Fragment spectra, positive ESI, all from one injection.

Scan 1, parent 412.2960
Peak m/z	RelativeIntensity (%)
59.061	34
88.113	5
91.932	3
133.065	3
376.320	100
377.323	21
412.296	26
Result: Mass differences fit HCl to 376.320. Fragments with one fitting formula: 59.061 C2H7N2+. No confident formula. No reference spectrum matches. Eluted at 4.5 min.

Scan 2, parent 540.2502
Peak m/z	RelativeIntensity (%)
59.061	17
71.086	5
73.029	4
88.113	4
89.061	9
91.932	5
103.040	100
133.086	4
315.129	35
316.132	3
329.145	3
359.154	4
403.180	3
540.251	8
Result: Ion formula probably C25H44Cl2NO7+. Estimated probability 0.64. Eluted at 4.5 min.
Peak assignments: 71.086 C5H11+; 73.029 C3H5O2+; 103.040 C4H7O3+; 315.129 C17H25Cl2O+; 359.154 C19H29Cl2O2+; 540.251 precursor

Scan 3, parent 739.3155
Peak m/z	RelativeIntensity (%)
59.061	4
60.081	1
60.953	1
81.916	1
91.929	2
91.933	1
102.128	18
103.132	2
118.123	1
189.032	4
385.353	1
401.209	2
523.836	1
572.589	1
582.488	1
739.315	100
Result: Ion formula probably C35H58KO10P2+. This ion alone may not settle the call. Eluted at 4.6 min.

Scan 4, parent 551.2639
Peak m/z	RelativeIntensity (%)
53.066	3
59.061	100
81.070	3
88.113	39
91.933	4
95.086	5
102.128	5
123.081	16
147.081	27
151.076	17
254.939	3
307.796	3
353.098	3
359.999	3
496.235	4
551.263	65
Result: Fragments with one fitting formula: 88.113 C5H14N+, 59.061 C2H7N2+. No confident formula. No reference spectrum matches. Eluted at 4.5 min.

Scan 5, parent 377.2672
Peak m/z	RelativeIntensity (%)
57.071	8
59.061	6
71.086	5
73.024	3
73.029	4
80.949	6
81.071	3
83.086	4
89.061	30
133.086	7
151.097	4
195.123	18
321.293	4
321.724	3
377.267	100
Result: Probably MG 18:2, C21H38O4, as [M+Na]+. This ion alone may not settle the call. Estimated probability 0.83. Eluted at 4.6 min.
Peak assignments: 57.071 C4H9+; 71.086 C5H11+; 73.029 C3H5O2+; 81.071 C6H9+; 83.086 C6H11+; 151.097 C6H15O4+; 377.267 precursor

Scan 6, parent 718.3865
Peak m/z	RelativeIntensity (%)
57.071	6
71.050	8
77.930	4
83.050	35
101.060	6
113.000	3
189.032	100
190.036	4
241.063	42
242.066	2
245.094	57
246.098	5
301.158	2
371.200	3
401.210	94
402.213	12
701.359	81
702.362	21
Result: Ion C35H62NO10P2+, likely [M+NH4]+ of C35H58O10P2; structure open. Estimated probability 0.75. Eluted at 4.6 min.
Chance of each structure for C35H58O10P2 [M+NH4]+: COP(=O)(OCC(CO)(CO)COP(=O)(OC)Oc1ccc(C(C)(C)C)cc1C(C)(C)C)Oc1ccc(C(C)(C)C)cc1C(C)(C)C (in silico) (13%); none of these (87%)
Peak assignments: 57.071 C4H9+; 71.050 C4H7O+; 83.050 C5H7O+; 101.060 C5H9O2+; 189.032 C7H10O4P+; 241.063 C11H14O4P+; 245.094 C11H18O4P+; 401.210 C20H34O6P+; 701.359 C35H59O10P2+ (NH3 lost)

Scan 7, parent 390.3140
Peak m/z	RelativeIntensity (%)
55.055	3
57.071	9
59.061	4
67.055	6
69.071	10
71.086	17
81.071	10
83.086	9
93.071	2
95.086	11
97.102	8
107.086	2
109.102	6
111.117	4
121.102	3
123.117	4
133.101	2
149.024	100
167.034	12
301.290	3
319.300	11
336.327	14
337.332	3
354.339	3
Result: Fragments with one fitting formula: 109.102 C8H13+, 97.102 C7H13+, 95.086 C7H11+, 83.086 C6H11+, 81.071 C6H9+, 71.086 C5H11+, 69.071 C5H9+, 67.055 C5H7+, 57.071 C4H9+. No confident formula. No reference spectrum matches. Eluted at 4.5 min.

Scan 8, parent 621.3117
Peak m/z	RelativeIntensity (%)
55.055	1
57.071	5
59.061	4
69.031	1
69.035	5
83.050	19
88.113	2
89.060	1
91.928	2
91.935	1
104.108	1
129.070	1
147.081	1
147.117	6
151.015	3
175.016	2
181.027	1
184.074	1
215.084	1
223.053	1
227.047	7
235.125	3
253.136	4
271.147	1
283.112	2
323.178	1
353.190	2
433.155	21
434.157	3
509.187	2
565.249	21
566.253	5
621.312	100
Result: Ion formula probably C33H51O7P2+. Estimated probability 0.58. Eluted at 4.5 min.
Chance of each structure for C33H50O7P2 [M+H]+: CC(C)(C)c1ccc(OP2OCC3(CO2)COP(=O)(Oc2ccc(C(C)(C)C)cc2C(C)(C)C)OC3)c(C(C)(C)C)c1 (30%); none of these (70%)
Peak assignments: 57.071 C4H9+; 83.050 C5H7O+; 147.117 C11H15+; 151.015 C4H8O4P+; 175.016 C6H8O4P+; 227.047 C10H12O4P+; 353.190 C19H30O4P+; 433.155 C19H31O7P2+; 509.187 C25H35O7P2+; 565.249 C29H43O7P2+ (C4H8 lost); 621.312 precursor

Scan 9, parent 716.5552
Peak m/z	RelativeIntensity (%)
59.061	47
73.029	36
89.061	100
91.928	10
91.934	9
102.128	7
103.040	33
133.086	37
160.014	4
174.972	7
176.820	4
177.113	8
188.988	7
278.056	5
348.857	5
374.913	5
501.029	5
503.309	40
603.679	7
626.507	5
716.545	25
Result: Ion formula probably C36H78NO12+. A better scan would help confirm this. Estimated probability 0.76. Eluted at 4.5 min.
Chance of each structure for C36H74O12 [M+NH4]+: CCCCCCCCCCCCCCOCCOCCOCCOCCOCCOCCOCCOCCOCCOCCOCCO (33%); none of these (67%)
Peak assignments: 73.029 C3H5O2+; 89.061 C4H9O2+; 103.040 C4H7O3+; 133.086 C6H13O3+; 174.972 CH3O10+; 177.113 C8H17O4+; 188.988 C2H5O10+; 503.309 C22H47O12+; 626.507 C36H68NO7+ (H10O5 lost)

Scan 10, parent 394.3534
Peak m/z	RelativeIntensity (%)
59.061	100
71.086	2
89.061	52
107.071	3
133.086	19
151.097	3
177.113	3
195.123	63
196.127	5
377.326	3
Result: Ion C21H48NO5+, likely [M+NH4]+ of C21H44O5; structure open. Estimated probability 0.97. Eluted at 4.5 min.
Chance of each structure for C21H44O5 [M+NH4]+: 2-[2-[2-(2-tridecoxyethoxy)ethoxy]ethoxy]ethanol, CCCCCCCCCCCCCOCCOCCOCCOCCO (31%); CCCCCCCCCCCC(C)OCCOCCOCCOCCO (in silico) (3%); none of these (66%)
Peak assignments: 195.123 C8H19O5+

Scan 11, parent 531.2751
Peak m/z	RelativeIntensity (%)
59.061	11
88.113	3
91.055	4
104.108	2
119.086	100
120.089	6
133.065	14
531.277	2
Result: Fragments with one fitting formula: 119.086 C9H11+, 59.061 C2H7N2+. No confident formula. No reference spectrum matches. Eluted at 4.5 min.

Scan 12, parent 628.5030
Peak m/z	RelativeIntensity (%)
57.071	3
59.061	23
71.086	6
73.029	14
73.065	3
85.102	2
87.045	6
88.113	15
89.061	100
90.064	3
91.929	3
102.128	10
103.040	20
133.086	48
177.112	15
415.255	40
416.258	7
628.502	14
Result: Fragments with one fitting formula: 103.040 C4H7O3+, 102.128 C6H16N+, 89.061 C4H9O2+, 88.113 C5H14N+, 87.045 C4H7O2+, 73.029 C3H5O2+, 71.086 C5H11+, 59.061 C2H7N2+. No confident formula. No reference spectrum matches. Eluted at 4.6 min.

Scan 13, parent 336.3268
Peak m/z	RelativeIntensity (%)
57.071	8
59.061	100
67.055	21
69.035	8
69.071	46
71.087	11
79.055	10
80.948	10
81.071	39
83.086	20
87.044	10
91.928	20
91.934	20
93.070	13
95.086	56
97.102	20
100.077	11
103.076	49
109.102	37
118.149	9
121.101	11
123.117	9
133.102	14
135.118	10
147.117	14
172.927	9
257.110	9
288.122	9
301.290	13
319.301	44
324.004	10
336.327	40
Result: Composition C22H42NO+; not identified further. A better scan would help confirm this. Estimated probability 0.97. Eluted at 4.5 min.
Peak assignments: 57.071 C4H9+; 67.055 C5H7+; 69.035 C4H5O+; 69.071 C5H9+; 71.087 C5H11+; 79.055 C6H7+; 81.071 C6H9+; 83.086 C6H11+; 93.070 C7H9+; 95.086 C7H11+; 97.102 C7H13+; 100.077 C5H10NO+; 109.102 C8H13+; 121.101 C9H13+; 123.117 C9H15+; 133.102 C10H13+; 135.118 C10H15+; 147.117 C11H15+; 301.290 C22H37+ (H2O + NH3 lost); 319.301 C22H39O+ (NH3 lost); 336.327 precursor

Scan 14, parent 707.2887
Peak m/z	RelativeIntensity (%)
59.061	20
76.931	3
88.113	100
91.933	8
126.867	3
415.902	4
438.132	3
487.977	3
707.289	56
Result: Ion formula probably C34H54KO9P2+. This ion alone may not settle the call. Some main peaks are unassigned, so the spectrum may be mixed. Eluted at 4.5 min.

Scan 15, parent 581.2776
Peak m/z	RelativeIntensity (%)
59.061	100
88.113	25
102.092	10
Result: Fragments with one fitting formula: 88.113 C5H14N+, 59.061 C2H7N2+. No confident formula. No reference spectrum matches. Eluted at 4.6 min.

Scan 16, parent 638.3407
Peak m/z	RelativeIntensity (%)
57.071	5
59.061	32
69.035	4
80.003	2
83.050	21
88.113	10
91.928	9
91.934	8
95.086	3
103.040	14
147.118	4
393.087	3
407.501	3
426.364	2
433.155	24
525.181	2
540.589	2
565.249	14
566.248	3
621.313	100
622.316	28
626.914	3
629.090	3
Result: Fragments with one fitting formula: 103.040 C4H7O3+, 88.113 C5H14N+, 59.061 C2H7N2+. Formula candidates: C30H48N5O10+ (78% of fragment height); C35H48N3O8+ (78% of fragment height); C36H46F2N3O5+ (78% of fragment height). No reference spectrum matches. Eluted at 4.6 min.

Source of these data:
Source: Homo sapiens
Acquired on: Q-Exactive
Preparation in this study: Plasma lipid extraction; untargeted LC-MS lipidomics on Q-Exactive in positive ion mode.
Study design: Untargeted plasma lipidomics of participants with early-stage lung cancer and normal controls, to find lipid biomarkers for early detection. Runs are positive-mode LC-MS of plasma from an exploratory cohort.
Method: positive mode LC-MS, Q-Exactive
Clinical group: early-stage lung cancer
Material: plasma
Project: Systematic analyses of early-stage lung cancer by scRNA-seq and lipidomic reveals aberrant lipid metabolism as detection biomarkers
